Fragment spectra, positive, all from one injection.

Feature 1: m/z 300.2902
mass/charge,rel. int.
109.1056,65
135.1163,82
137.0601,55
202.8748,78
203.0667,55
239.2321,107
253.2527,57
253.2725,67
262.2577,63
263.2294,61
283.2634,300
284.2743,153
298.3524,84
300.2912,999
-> Mass differences fit NH3 to 283.2634. Observed at 346 s.

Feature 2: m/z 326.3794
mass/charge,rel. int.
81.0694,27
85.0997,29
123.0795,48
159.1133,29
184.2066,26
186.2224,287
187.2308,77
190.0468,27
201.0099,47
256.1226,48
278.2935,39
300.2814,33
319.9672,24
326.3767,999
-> Best ion formula, uncertain: C22H48N+. This scan alone may not settle the call. Observed at 348 s.

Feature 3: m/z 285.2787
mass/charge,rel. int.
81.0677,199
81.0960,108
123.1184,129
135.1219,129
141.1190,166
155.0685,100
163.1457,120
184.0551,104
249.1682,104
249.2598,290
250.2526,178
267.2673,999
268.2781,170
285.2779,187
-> Composition C18H37O2+; not identified further. Observed at 355 s.

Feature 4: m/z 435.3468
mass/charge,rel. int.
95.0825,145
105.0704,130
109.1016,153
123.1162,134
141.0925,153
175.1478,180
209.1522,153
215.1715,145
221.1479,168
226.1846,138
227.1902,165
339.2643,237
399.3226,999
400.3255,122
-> Assigned ions: 399.3226 C27H43O2+, 209.1522 C13H21O2+, 175.1478 C13H19+, 109.1016 C8H13+. Composition C27H47O4+; not identified further. Observed at 358 s.

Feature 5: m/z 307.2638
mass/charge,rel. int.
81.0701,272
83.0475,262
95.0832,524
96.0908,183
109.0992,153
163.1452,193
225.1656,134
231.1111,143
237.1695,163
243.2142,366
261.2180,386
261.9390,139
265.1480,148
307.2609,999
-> Best ion formula, uncertain: C20H35O2+. Much of the strong signal is not assigned to this ion. Observed at 367 s.

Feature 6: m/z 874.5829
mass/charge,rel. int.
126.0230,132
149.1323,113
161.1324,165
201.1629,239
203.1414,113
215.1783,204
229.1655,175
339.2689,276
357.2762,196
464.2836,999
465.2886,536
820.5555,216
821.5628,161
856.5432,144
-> Tentatively CC(CCC(=O)OC1CCC2(C)C(C1)CC(O)C1C2CCC2(C)C(C(C)CCC(=O)NCCS(=O)(=O)O)CCC12)C1CCC2C3C(O)CC4CC(O)CCC4(C)C3CCC12C or a related isomer (C50H83NO9S, [M+H]+). This scan alone may not settle the call. Observed at 369 s.
Structure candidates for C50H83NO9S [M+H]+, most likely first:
- CC(CCC(=O)OC1CCC2(C)C(CCC3C2CC(O)C2(C)C(C(C)CCC(=O)NCCS(=O)(=O)O)CCC32)C1)C1CCC2C3C(O)CC4CC(O)CCC4(C)C3CCC12C (0.17)
- CC(CCC(=O)OC1CCC2(C)C(C1)CC(O)C1C2CCC2(C)C(C(C)CCC(=O)NCCS(=O)(=O)O)CCC12)C1CCC2C3C(O)CC4CC(O)CCC4(C)C3CCC12C (0.13)
- CC(CCC(=O)OC1CCC2(C)C(CCC3C2CC(O)C2(C)C(C(C)CCC(=O)NCCS(=O)(=O)O)CCC32)C1)C1CCC2C3CCC4CC(O)CCC4(C)C3CC(O)C12C (in silico) (0.03)
- none of these (0.67)

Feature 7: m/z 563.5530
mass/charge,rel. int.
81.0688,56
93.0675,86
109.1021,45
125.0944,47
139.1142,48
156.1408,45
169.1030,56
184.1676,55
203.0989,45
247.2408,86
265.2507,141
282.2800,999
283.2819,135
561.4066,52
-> Best ion formula, uncertain: C36H71N2O2+. This spectrum alone may not be enough to confirm it. Observed at 381 s.

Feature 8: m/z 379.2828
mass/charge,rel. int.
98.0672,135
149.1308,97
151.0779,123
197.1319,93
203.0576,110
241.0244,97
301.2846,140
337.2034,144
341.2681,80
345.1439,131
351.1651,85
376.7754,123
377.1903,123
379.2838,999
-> Best ion formula, uncertain: C23H39O4+. This scan alone may not settle the call. Observed at 387 s.

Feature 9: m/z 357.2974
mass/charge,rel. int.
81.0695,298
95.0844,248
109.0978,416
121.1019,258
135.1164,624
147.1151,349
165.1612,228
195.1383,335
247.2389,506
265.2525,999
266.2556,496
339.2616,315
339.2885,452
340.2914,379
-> Composition C21H41O4+; not identified further. This scan alone may not settle the call. Observed at 389 s.

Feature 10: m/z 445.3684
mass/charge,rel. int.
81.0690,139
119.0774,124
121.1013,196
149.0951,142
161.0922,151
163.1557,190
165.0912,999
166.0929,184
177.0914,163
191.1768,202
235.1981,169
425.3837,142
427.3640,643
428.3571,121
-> Best ion formula, uncertain: C29H49O3+. Observed at 399 s.

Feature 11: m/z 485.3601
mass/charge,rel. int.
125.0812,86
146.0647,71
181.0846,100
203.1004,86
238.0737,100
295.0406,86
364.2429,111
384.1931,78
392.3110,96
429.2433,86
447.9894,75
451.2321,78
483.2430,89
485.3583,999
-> Composition C29H50NaO4+; not identified further. This ion alone may not settle the call. Observed at 401 s.

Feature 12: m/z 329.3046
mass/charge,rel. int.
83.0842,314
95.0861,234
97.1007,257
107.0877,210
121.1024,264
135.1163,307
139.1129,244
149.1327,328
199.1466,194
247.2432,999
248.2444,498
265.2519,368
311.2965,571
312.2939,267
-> Best ion formula, uncertain: C20H41O3+. This scan alone may not settle the call. Observed at 412 s.

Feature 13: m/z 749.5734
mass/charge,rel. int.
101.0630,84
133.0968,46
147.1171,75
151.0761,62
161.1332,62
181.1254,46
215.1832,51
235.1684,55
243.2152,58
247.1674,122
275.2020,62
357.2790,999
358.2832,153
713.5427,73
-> Composition C48H77O6+; not identified further. This scan alone may not settle the call. Observed at 427 s.

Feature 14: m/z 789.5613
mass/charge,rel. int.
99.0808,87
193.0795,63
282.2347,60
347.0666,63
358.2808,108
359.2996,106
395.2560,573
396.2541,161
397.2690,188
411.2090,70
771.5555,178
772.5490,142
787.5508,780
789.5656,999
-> Composition C48H78NaO7+; not identified further. This ion alone may not settle the call. Observed at 427 s.

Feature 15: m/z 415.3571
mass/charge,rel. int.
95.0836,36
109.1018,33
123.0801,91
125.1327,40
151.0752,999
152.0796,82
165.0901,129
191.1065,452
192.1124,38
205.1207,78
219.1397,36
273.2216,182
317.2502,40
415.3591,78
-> Best ion formula, uncertain: C28H47O2+. Observed at 427 s.
Structure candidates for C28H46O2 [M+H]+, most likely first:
- CC(C)=CCCC(C)CCCC(C)CCCC1(C)CCc2cc(O)c(C)c(C)c2O1 (0.28)
- CC(C)=CCCC(C)CCCC(C)CCCC1(C)CCc2c(C)c(O)cc(C)c2O1 (0.13)
- none of these (0.59)

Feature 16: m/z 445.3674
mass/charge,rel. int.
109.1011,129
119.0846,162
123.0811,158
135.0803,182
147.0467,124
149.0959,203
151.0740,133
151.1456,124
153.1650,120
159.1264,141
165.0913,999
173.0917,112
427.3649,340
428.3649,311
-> Best ion formula, uncertain: C29H49O3+. Observed at 446 s.

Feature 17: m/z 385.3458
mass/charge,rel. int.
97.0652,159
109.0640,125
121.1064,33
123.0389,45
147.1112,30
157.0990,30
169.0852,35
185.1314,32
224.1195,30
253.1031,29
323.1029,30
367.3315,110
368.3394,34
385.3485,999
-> Fragments with one fitting formula: 97.0652 C6H9O+. Observed at 538 s.

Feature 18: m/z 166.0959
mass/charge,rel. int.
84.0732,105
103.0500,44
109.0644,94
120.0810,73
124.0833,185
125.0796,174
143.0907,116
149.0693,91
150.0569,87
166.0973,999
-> Mass differences fit NH3 to 149.0693. Fragments with one fitting formula: 120.0810 C8H10N+. Commonly read as 120.0810 (phenylalanine immonium), though other structures fit. Observed at 592 s.
